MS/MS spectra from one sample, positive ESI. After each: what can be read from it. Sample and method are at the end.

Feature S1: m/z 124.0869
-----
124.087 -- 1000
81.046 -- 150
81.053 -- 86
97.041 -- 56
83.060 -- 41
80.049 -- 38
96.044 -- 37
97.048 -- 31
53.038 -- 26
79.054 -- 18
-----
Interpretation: Ion C6H10N3+, likely [M+H]+ of C6H9N3; structure open. The spectrum may be mixed. Elutes at 1.2 min. Collision energy 35.

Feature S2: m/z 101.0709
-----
59.060 -- 1000 [C2H7N2+ loss of C2H2O]
60.044 -- 248 [C2H6NO+ loss of C2H3N]
101.071 -- 154 [precursor]
56.058 -- 46
58.065 -- 44 [C3H8N+ loss of HNCO]
56.049 -- 39
55.054 -- 39
58.029 -- 31
74.060 -- 25
84.044 -- 25
-----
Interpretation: Ion C4H9N2O+, likely [M+H]+ of C4H8N2O; structure open. Likely class: Carboxylic acids and derivatives. Confidence 0.81. The spectrum may be mixed. Elutes at 1.2 min. Collision energy 35.
Candidates for C4H8N2O [M+H]+, with the chance of each: 0.10 N-(1-aminoethylidene)acetamide, CC(=O)N=C(C)N; 0.05 N-(methyliminomethyl)acetamide, CN=CNC(C)=O; 0.85 other

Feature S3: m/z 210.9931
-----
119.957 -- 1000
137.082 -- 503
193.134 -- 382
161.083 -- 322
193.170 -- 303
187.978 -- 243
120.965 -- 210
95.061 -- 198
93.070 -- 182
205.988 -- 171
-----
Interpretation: Likely inorganic or metal-containing ion. This scan alone may not settle the call. Confidence 0.78. Elutes at 1.2 min. Collision energy 35.

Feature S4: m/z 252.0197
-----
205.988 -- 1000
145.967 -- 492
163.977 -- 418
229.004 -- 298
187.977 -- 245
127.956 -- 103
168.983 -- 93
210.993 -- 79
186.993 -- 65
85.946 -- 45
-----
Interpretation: Likely inorganic or metal-containing ion. Confidence 0.80. Elutes at 1.3 min. Collision energy 35.

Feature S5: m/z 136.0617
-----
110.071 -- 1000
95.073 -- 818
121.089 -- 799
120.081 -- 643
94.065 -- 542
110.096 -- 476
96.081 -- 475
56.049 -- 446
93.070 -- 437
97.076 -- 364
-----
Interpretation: Ion formula C5H6N5+; adduct and structure open. This scan alone may not settle the call. Much of the strong signal is not assigned to this ion. The spectrum may be mixed. Elutes at 1.3 min. Collision energy 35.

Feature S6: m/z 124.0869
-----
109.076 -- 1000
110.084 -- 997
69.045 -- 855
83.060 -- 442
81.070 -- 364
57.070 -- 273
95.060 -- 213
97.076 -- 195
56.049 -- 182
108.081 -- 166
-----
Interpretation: Ion formula C6H10N3+; adduct and structure open. The spectrum may be mixed. Elutes at 1.3 min. Collision energy 35.

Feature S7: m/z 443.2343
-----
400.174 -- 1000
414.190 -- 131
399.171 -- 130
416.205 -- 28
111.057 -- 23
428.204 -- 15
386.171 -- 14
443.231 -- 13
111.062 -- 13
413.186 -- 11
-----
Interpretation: Tentative composition C28H31N2O3+. Elutes at 1.3 min. Collision energy 35.

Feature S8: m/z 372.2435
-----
372.244 -- 1000 [precursor]
356.213 -- 132 [C24H26N3+ loss of CH4]
357.220 -- 17 [C24H27N3+•]
251.155 -- 10 [C17H19N2+ loss of C8H11N]
328.194 -- 7
-----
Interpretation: Likely Gentian violet cation, CN(C)c1ccc(C(=C2C=CC(=[N+](C)C)C=C2)c2ccc(N(C)C)cc2)cc1 (C25H30N3, [M]+). Confidence 0.89. Elutes at 1.3 min. Collision energy 35.
Candidates, with the chance of each: 0.89 Gentian violet cation, CN(C)c1ccc(C(=C2C=CC(=[N+](C)C)C=C2)c2ccc(N(C)C)cc2)cc1 as [M]+; 0.04 methylrosaniline, CN(C)c1ccc(C(O)(c2ccc(N(C)C)cc2)c2ccc(N(C)C)cc2)cc1 as [M+H-H2O]+; 0.07 other

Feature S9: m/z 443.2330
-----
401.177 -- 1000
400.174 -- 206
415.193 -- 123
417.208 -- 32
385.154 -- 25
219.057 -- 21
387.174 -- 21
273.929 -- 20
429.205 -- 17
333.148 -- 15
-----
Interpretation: Tentative composition C28H31N2O3+. Much of the strong signal is not assigned to this ion. Elutes at 1.3 min. Collision energy 35.

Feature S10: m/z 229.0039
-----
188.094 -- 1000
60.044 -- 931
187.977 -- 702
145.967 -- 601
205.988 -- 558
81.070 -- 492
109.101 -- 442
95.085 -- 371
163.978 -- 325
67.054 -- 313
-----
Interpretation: Likely inorganic or metal-containing ion. This scan alone may not settle the call. Confidence 0.78. Elutes at 1.3 min. Collision energy 35.

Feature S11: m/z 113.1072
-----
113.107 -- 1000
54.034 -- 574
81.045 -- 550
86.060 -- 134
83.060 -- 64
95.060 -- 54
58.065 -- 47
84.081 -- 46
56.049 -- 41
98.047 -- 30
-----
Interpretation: Ion C6H13N2+, likely [M+H]+ of C6H12N2; structure open. The spectrum may be mixed. Elutes at 1.3 min. Collision energy 35.

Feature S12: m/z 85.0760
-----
85.076 -- 1000 [precursor]
68.049 -- 507 [C4H6N+ loss of NH3]
58.065 -- 74 [C3H8N+ loss of HCN]
56.049 -- 71 [C3H6N+ loss of CH3N]
-----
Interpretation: Ion C4H9N2+, likely [M+H]+ of C4H8N2; structure open. Confidence 0.71. Elutes at 1.3 min. Collision energy 35.
Candidates for C4H8N2 [M+H]+, with the chance of each: 0.09 4-aminobutanenitrile, N#CCCCN; 0.04 2-methylpropane-1,3-diimine, CC(C=N)C=N; 0.87 other

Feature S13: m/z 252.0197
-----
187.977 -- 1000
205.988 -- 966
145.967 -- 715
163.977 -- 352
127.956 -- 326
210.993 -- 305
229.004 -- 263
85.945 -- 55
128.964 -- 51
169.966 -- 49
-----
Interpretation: Likely inorganic or metal-containing ion. Confidence 0.80. Elutes at 1.3 min. Collision energy 35.

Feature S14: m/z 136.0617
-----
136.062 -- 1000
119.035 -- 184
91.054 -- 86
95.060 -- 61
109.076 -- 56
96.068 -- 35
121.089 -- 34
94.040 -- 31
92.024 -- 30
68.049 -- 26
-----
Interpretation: Ion formula C5H6N5+; adduct and structure open. May be an in-source fragment. Elutes at 1.4 min. Collision energy 35.

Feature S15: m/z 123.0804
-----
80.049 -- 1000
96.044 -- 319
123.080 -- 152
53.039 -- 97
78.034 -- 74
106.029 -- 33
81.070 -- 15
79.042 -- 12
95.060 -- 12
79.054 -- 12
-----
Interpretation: Tentative composition C8H11O+. The call may need more than this one scan. The spectrum may be mixed. Elutes at 1.4 min. Collision energy 35.

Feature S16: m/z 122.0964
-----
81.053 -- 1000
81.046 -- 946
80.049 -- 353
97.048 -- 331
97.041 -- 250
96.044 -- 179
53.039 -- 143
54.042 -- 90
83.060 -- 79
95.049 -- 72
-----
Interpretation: Ion formula C8H12N+; adduct and structure open. This scan alone may not settle the call. Much of the strong signal is not assigned to this ion. Elutes at 1.4 min. Collision energy 35.

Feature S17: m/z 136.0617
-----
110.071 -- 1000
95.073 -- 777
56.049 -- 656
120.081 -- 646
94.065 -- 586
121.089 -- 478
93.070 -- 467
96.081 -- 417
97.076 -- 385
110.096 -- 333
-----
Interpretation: Ion formula C5H6N5+; adduct and structure open. This scan alone may not settle the call. Much of the strong signal is not assigned to this ion. Elutes at 1.4 min. Collision energy 35.

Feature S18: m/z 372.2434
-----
372.244 -- 1000 [precursor]
356.213 -- 140 [C24H26N3+ loss of CH4]
357.220 -- 18 [C24H27N3+•]
251.155 -- 12 [C17H19N2+ loss of C8H11N]
328.194 -- 8
-----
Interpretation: Likely Gentian violet cation, CN(C)c1ccc(C(=C2C=CC(=[N+](C)C)C=C2)c2ccc(N(C)C)cc2)cc1 (C25H30N3, [M]+). Likely class: Benzene and substituted derivatives. Confidence 0.89. Elutes at 1.4 min. Collision energy 35.
Candidates, with the chance of each: 0.89 Gentian violet cation, CN(C)c1ccc(C(=C2C=CC(=[N+](C)C)C=C2)c2ccc(N(C)C)cc2)cc1 as [M]+; 0.04 methylrosaniline, CN(C)c1ccc(C(O)(c2ccc(N(C)C)cc2)c2ccc(N(C)C)cc2)cc1 as [M+H-H2O]+; 0.07 other

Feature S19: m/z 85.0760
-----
85.076 -- 1000 [precursor]
68.049 -- 271 [C4H6N+ loss of NH3]
58.065 -- 72 [C3H8N+ loss of HCN]
-----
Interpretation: Ion C4H9N2+, likely [M+H]+ of C4H8N2; structure open. Confidence 0.70. Elutes at 1.4 min. Collision energy 35.
Candidates for C4H8N2 [M+H]+, with the chance of each: 0.17 4-aminobutanenitrile, N#CCCCN; 0.04 3,4-dihydro-2H-pyrrol-5-amine, NC1=NCCC1; 0.79 other

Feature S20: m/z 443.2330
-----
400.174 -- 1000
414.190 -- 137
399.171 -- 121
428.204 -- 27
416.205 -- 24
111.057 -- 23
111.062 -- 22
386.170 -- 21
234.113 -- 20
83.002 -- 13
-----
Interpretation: Tentative composition C28H31N2O3+. Much of the strong signal is not assigned to this ion. Elutes at 1.4 min. Collision energy 35.

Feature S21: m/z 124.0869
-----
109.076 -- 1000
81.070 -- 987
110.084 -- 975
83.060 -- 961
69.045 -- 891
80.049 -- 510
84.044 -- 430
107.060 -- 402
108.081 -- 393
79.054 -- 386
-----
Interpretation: Ion formula C6H10N3+; adduct and structure open. The spectrum may be mixed. Elutes at 1.4 min. Collision energy 35.

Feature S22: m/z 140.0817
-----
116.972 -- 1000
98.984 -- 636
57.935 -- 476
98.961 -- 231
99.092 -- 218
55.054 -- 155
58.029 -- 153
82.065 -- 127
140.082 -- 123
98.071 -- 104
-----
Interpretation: Ion C6H10N3O+, likely [M+H]+ of C6H9N3O; structure open. Much of the strong signal is not assigned to this ion. The spectrum may be mixed. Elutes at 1.4 min. Collision energy 35.

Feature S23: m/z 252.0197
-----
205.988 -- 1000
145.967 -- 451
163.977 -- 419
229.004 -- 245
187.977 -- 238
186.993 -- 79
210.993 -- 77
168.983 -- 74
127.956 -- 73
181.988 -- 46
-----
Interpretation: Likely inorganic or metal-containing ion. Confidence 0.80. Elutes at 1.4 min. Collision energy 35.

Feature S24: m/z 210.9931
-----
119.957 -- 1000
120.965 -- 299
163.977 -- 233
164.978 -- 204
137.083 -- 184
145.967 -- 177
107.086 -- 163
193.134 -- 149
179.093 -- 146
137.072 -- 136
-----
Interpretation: Likely inorganic or metal-containing ion. This scan alone may not settle the call. Confidence 0.78. Elutes at 1.4 min. Collision energy 35.

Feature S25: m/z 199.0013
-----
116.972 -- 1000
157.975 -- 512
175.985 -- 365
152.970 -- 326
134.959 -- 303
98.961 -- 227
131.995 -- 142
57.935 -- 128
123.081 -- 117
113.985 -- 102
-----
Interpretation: Likely inorganic or metal-containing ion. Confidence 0.80. Elutes at 1.4 min. Collision energy 35.

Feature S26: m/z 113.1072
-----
113.107 -- 1000 [precursor]
54.034 -- 219 [C3H4N+ loss of C3H9N]
86.060 -- 150
95.060 -- 61
58.065 -- 58 [C3H8N+ loss of C3H5N]
81.045 -- 47
68.049 -- 46 [C4H6N+ loss of C2H7N]
84.081 -- 44 [C5H10N+ loss of CH3N]
59.049 -- 37
56.049 -- 36 [C3H6N+ loss of C3H7N]
-----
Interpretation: [M+H]+ of C6H12N2; a weak lead is 1,4-Diazabicyclo[2.2.2]octane, C1CN2CCN1CC2 or something close to it. Confidence 0.53. Elutes at 1.4 min. Collision energy 35.
Candidates for C6H12N2 [M+H]+, with the chance of each: 0.38 1,4-Diazabicyclo[2.2.2]octane, C1CN2CCN1CC2; 0.62 other

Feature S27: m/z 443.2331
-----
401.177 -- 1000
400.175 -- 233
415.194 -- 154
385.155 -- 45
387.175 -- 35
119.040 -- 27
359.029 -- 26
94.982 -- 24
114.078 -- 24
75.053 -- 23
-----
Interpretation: Tentative composition C28H31N2O3+. Much of the strong signal is not assigned to this ion. Elutes at 1.4 min. Collision energy 35.

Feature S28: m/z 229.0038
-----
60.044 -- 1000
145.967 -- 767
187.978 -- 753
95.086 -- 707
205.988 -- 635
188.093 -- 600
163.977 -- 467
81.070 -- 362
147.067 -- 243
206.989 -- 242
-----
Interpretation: Likely inorganic or metal-containing ion. Confidence 0.80. Elutes at 1.4 min. Collision energy 35.

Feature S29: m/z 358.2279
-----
358.228 -- 1000 [precursor]
342.197 -- 120 [C23H24N3+ loss of CH4]
343.205 -- 30 [C23H25N3+•]
237.139 -- 13 [C16H17N2+ loss of C8H11N]
314.178 -- 9
-----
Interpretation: Tentatively CNc1ccc(C(=C2C=CC(=[N+](C)C)C=C2)c2ccc(N(C)C)cc2)cc1 (C24H28N3, [M]+). Confidence 0.60. Elutes at 1.5 min. Collision energy 35.
Candidates for C24H28N3 [M]+, with the chance of each: 0.60 CNc1ccc(C(=C2C=CC(=[N+](C)C)C=C2)c2ccc(N(C)C)cc2)cc1; 0.40 other

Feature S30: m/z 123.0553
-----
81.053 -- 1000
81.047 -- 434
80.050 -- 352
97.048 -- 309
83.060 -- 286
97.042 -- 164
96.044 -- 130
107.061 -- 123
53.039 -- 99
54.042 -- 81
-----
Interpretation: Ion formula C6H7N2O+; adduct and structure open. Much of the strong signal is not assigned to this ion. Elutes at 1.5 min. Collision energy 35.

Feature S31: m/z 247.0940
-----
136.062 -- 1000 [C5H6N5+ loss of C5H5NO2]
247.094 -- 197 [precursor]
205.120 -- 10
-----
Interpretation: Ion C10H11N6O2+, likely [M+H]+ of C10H10N6O2; structure open. This scan alone may not settle the call. Confidence 0.77. Elutes at 1.5 min. Collision energy 35.
Candidates for C10H10N6O2 [M+H]+, with the chance of each: 0.11 Nc1ncnc2c1ncn2C1CCC(=O)NC1=O (in silico); 0.89 other

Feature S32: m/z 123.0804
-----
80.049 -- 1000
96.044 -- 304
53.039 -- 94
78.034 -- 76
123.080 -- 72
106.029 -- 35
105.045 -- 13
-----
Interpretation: Tentative composition C8H11O+. The call may need more than this one scan. The spectrum may be mixed. Elutes at 1.5 min. Collision energy 35.

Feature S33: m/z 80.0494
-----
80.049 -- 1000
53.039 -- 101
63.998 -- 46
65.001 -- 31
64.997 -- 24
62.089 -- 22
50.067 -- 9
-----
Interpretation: Ion formula C5H6N+; adduct and structure open. May be an in-source fragment. Elutes at 1.5 min. Collision energy 35.

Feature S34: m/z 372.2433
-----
372.245 -- 1000 [precursor]
356.213 -- 142 [C24H26N3+ loss of CH4]
357.221 -- 17 [C24H27N3+•]
251.155 -- 13 [C17H19N2+ loss of C8H11N]
328.194 -- 9
-----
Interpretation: Likely Gentian violet cation, CN(C)c1ccc(C(=C2C=CC(=[N+](C)C)C=C2)c2ccc(N(C)C)cc2)cc1 (C25H30N3, [M]+). Likely class: Benzene and substituted derivatives. Confidence 0.89. Elutes at 1.5 min. Collision energy 35.
Candidates, with the chance of each: 0.89 Gentian violet cation, CN(C)c1ccc(C(=C2C=CC(=[N+](C)C)C=C2)c2ccc(N(C)C)cc2)cc1 as [M]+; 0.04 methylrosaniline, CN(C)c1ccc(C(O)(c2ccc(N(C)C)cc2)c2ccc(N(C)C)cc2)cc1 as [M+H-H2O]+; 0.07 other

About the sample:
Species: Homo sapiens
Instrument: Thermo Orbitrap Fusion Lumos Tribrid
Method: HILIC positive mode
Clinical group: leukemia
Material: pre-infusion CD19 CAR-T cells
Sample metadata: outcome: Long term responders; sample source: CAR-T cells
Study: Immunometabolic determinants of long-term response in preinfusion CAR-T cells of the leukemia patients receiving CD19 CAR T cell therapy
